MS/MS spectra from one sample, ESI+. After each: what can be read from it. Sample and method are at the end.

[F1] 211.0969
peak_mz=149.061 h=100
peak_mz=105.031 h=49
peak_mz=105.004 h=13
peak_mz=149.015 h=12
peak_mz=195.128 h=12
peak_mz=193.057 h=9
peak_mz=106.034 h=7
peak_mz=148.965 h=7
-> Likely 2-(2-Hydroxyethoxy)ethyl benzoate, O=C(OCCOCCO)c1ccccc1 (C11H14O4, [M+H]+). Likely class: Benzene and substituted derivatives. A better scan would help confirm this. Estimated probability 0.77. Retention time: 5.1 min.
Possible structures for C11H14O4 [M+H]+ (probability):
- 2-(2-Hydroxyethoxy)ethyl benzoate, O=C(OCCOCCO)c1ccccc1: 77%
- none of these: 23%

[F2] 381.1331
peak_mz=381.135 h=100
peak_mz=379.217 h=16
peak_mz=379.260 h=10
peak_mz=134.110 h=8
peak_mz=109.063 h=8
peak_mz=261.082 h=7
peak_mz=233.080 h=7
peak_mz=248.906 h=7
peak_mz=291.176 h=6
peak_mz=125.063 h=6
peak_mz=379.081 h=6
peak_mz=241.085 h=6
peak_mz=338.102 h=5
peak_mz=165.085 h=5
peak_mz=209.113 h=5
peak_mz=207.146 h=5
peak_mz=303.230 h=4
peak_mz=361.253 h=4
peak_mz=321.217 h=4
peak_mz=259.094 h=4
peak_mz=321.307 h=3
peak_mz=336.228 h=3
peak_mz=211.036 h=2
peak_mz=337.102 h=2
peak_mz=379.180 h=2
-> Composition C20H22NaO6+; not identified further. This ion alone may not settle the call. Retention time: 5.2 min.

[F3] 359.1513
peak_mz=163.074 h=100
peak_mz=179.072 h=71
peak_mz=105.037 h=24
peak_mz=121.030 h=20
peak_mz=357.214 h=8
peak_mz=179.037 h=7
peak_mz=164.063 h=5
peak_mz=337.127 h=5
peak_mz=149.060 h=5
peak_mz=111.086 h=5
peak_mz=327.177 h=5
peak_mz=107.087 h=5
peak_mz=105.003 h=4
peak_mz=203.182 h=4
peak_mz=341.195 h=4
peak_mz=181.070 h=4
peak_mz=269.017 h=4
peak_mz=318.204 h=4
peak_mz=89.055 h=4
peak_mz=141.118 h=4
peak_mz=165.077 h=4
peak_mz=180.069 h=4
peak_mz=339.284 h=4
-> Ion C20H23O6+, likely [M+H]+ of C20H22O6; structure open. Likely class: Benzene and substituted derivatives. A better scan would help confirm this. Estimated probability 0.87. Retention time: 5.2 min.

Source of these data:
Source given for the study: environmental samples
Instrument: maXis
Study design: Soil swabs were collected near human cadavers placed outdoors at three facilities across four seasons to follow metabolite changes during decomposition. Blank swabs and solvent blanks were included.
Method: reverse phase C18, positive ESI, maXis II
Treatment: cadaver decomposition
Setting: temperate forest facility
Material: soil swab near human cadaver
Data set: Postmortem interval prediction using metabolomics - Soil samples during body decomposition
